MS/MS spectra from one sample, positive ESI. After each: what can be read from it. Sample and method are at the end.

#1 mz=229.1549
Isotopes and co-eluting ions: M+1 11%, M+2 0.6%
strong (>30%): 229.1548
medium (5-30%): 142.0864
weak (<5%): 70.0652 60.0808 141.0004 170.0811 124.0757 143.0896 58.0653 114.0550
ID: Likely Tmap, CC(C(=O)N1CCCC1C(=O)[O-])[N+](C)(C)C (C11H21N2O3, [M]+). Class: Carboxylic acids and derivatives. tR 101 s. Energy setting: 35.
Possible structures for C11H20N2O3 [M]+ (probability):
Tmap, CC(C(=O)N1CCCC1C(=O)[O-])[N+](C)(C)C, p=70%
not listed, p=30%
Peak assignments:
m/z 58.0653 C3H8N+
m/z 60.0808 C3H10N+ protonated trimethylamine
m/z 70.0652 C4H8N+ pyrrolinium (proline/pyrrolidine immonium)
m/z 114.0550 C5H8NO2+
m/z 124.0757 C7H10NO+
m/z 142.0864 C7H12NO2+
m/z 170.0811 C8H12NO3+
m/z 229.1548 C11H21N2O3+ precursor

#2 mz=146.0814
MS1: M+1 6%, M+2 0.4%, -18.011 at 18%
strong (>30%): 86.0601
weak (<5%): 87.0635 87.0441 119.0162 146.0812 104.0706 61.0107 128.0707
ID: Likely 4-acetamidobutanoate, CC(=O)NCCCC(=O)O (C6H11NO3, [M+H]+). tR 101 s. Energy setting: 35.
Possible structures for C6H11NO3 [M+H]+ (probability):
4-acetamidobutanoate, CC(=O)NCCCC(=O)O, p=76%
not listed, p=24%
Peak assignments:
m/z 86.0601 C4H8NO+ (piece *CCNC(C)=O)
m/z 146.0812 C6H12NO3+ precursor

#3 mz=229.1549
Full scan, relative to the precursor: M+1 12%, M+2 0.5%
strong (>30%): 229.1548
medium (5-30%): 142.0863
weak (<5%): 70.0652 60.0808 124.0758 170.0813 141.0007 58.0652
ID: Likely Tmap, CC(C(=O)N1CCCC1C(=O)[O-])[N+](C)(C)C (C11H21N2O3, [M]+). Class: Carboxylic acids and derivatives. tR 102 s. Energy setting: 35.
Possible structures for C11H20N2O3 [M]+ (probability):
Tmap, CC(C(=O)N1CCCC1C(=O)[O-])[N+](C)(C)C, p=70%
not listed, p=30%
Peak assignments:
m/z 58.0652 C3H8N+
m/z 60.0808 C3H10N+ protonated trimethylamine
m/z 70.0652 C4H8N+ pyrrolinium (proline/pyrrolidine immonium)
m/z 124.0758 C7H10NO+
m/z 142.0863 C7H12NO2+
m/z 170.0813 C8H12NO3+
m/z 229.1548 C11H21N2O3+ precursor

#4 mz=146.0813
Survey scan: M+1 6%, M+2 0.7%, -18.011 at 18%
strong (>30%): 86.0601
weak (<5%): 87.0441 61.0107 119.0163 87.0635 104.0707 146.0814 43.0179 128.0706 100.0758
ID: Likely 4-acetamidobutanoate, CC(=O)NCCCC(=O)O (C6H11NO3, [M+H]+). tR 102 s. Energy setting: 35.
Possible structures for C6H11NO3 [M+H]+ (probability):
4-acetamidobutanoate, CC(=O)NCCCC(=O)O, p=75%
not listed, p=25%
Peak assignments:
m/z 86.0601 C4H8NO+ (piece *CCNC(C)=O)
m/z 87.0441 C4H7O2+ (piece *CCCC(=O)O)
m/z 146.0814 C6H12NO3+ precursor

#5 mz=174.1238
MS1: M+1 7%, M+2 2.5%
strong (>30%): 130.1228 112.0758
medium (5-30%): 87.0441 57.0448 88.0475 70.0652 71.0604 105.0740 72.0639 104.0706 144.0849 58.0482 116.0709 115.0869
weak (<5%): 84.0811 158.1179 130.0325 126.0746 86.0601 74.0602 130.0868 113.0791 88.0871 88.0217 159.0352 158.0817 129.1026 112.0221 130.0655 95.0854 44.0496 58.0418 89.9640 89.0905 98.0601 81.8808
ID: C7H16N3O2+; most likely C7H15N3O2 as [M+H]+. No structure assigned. tR 103 s. Energy setting: 35.

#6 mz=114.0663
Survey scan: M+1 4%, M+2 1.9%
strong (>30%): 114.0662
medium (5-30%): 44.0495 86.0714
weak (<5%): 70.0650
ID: C4H8N3O+; most likely C4H7N3O as [M+H]+. No structure assigned. tR 103 s. Energy setting: 35.
Possible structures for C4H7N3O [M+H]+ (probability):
Creatinine, CN1CC(=O)NC1=N, p=34%
not listed, p=66%
Peak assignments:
m/z 44.0495 C2H6N+
m/z 86.0714 C3H8N3+
m/z 114.0662 C4H8N3O+ precursor

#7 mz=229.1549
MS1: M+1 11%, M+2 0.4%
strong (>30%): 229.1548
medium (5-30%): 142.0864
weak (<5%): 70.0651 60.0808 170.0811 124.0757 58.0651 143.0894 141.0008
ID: Likely Tmap, CC(C(=O)N1CCCC1C(=O)[O-])[N+](C)(C)C (C11H21N2O3, [M]+). tR 103 s. Energy setting: 35.
Possible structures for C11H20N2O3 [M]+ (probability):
Tmap, CC(C(=O)N1CCCC1C(=O)[O-])[N+](C)(C)C, p=70%
not listed, p=30%
Peak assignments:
m/z 58.0651 C3H8N+
m/z 60.0808 C3H10N+ protonated trimethylamine
m/z 70.0651 C4H8N+ pyrrolinium (proline/pyrrolidine immonium)
m/z 124.0757 C7H10NO+
m/z 142.0864 C7H12NO2+
m/z 170.0811 C8H12NO3+
m/z 229.1548 C11H21N2O3+ precursor

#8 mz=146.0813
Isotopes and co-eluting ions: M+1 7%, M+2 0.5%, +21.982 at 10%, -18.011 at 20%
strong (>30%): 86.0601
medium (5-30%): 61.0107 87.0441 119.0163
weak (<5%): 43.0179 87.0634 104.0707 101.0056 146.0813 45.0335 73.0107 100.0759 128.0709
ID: Likely 4-acetamidobutanoate, CC(=O)NCCCC(=O)O (C6H11NO3, [M+H]+). tR 103 s. Energy setting: 35.
Possible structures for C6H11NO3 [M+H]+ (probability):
4-acetamidobutanoate, CC(=O)NCCCC(=O)O, p=74%
not listed, p=26%
Peak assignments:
m/z 43.0179 C2H3O+
m/z 86.0601 C4H8NO+ (piece *CCNC(C)=O)
m/z 87.0441 C4H7O2+ (piece *CCCC(=O)O)
m/z 146.0813 C6H12NO3+ precursor

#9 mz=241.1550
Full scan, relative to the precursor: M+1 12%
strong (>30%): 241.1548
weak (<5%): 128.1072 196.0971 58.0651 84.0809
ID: C12H21N2O3+; most likely C12H20N2O3 as [M+H]+. No structure assigned. tR 103 s. Energy setting: 35.
Peak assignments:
m/z 58.0651 C3H8N+
m/z 84.0809 C5H10N+
m/z 128.1072 C7H14NO+
m/z 196.0971 C10H14NO3+
m/z 241.1548 C12H21N2O3+ precursor

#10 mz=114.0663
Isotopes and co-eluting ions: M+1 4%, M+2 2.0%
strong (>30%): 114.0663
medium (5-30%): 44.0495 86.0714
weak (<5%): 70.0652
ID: C4H8N3O+; most likely C4H7N3O as [M+H]+. No structure assigned. tR 104 s. Energy setting: 35.
Possible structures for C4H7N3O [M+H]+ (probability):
Creatinine, CN1CC(=O)NC1=N, p=36%
not listed, p=64%
Peak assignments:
m/z 44.0495 C2H6N+
m/z 86.0714 C3H8N3+
m/z 114.0663 C4H8N3O+ precursor

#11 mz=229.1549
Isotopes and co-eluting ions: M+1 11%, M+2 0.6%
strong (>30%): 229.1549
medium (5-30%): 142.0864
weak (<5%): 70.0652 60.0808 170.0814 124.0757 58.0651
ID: Likely Tmap, CC(C(=O)N1CCCC1C(=O)[O-])[N+](C)(C)C (C11H21N2O3, [M]+). Class: Carboxylic acids and derivatives. tR 104 s. Energy setting: 35.
Possible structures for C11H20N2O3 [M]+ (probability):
Tmap, CC(C(=O)N1CCCC1C(=O)[O-])[N+](C)(C)C, p=71%
not listed, p=29%
Peak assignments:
m/z 58.0651 C3H8N+
m/z 60.0808 C3H10N+ protonated trimethylamine
m/z 70.0652 C4H8N+ pyrrolinium (proline/pyrrolidine immonium)
m/z 124.0757 C7H10NO+
m/z 142.0864 C7H12NO2+
m/z 170.0814 C8H12NO3+
m/z 229.1549 C11H21N2O3+ precursor

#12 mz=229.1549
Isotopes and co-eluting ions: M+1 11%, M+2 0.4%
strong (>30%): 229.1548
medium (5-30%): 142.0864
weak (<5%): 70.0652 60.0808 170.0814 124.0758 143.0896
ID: Likely Tmap, CC(C(=O)N1CCCC1C(=O)[O-])[N+](C)(C)C (C11H21N2O3, [M]+). Class: Carboxylic acids and derivatives. tR 105 s. Energy setting: 35.
Possible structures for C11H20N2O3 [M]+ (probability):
Tmap, CC(C(=O)N1CCCC1C(=O)[O-])[N+](C)(C)C, p=70%
not listed, p=30%
Peak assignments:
m/z 60.0808 C3H10N+ protonated trimethylamine
m/z 70.0652 C4H8N+ pyrrolinium (proline/pyrrolidine immonium)
m/z 124.0758 C7H10NO+
m/z 142.0864 C7H12NO2+
m/z 170.0814 C8H12NO3+
m/z 229.1548 C11H21N2O3+ precursor

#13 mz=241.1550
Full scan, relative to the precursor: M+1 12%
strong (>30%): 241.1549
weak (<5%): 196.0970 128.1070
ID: C12H21N2O3+; most likely C12H20N2O3 as [M+H]+. No structure assigned. A better scan would help confirm this. tR 105 s. Energy setting: 35.
Peak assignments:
m/z 128.1070 C7H14NO+
m/z 196.0970 C10H14NO3+
m/z 241.1549 C12H21N2O3+ precursor

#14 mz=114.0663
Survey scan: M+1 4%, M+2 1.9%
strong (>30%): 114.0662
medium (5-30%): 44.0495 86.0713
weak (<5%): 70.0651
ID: C4H8N3O+; most likely C4H7N3O as [M+H]+. No structure assigned. tR 106 s. Energy setting: 35.
Possible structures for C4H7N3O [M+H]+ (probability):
Creatinine, CN1CC(=O)NC1=N, p=33%
not listed, p=67%
Peak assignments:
m/z 44.0495 C2H6N+
m/z 86.0713 C3H8N3+
m/z 114.0662 C4H8N3O+ precursor

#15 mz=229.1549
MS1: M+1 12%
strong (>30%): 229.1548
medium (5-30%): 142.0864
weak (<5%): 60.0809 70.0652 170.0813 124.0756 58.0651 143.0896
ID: Likely Tmap, CC(C(=O)N1CCCC1C(=O)[O-])[N+](C)(C)C (C11H21N2O3, [M]+). tR 106 s. Energy setting: 35.
Possible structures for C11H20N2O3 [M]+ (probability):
Tmap, CC(C(=O)N1CCCC1C(=O)[O-])[N+](C)(C)C, p=71%
not listed, p=29%
Peak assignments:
m/z 58.0651 C3H8N+
m/z 60.0809 C3H10N+ protonated trimethylamine
m/z 70.0652 C4H8N+ pyrrolinium (proline/pyrrolidine immonium)
m/z 124.0756 C7H10NO+
m/z 142.0864 C7H12NO2+
m/z 170.0813 C8H12NO3+
m/z 229.1548 C11H21N2O3+ precursor

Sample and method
Acquired on: Thermo Orbitrap Exploris 480
Preparation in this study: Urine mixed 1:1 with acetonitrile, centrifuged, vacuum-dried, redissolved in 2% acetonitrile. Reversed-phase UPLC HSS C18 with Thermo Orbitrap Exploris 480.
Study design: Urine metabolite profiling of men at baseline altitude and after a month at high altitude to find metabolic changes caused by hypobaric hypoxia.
Run type: pooled QC
This injection: chromatography: Reversed phase; ACQUITY UPLC HSS C18 (100 x 2.1mm,1.8um); sample source: Solvent Mixture; material: Urine
Project: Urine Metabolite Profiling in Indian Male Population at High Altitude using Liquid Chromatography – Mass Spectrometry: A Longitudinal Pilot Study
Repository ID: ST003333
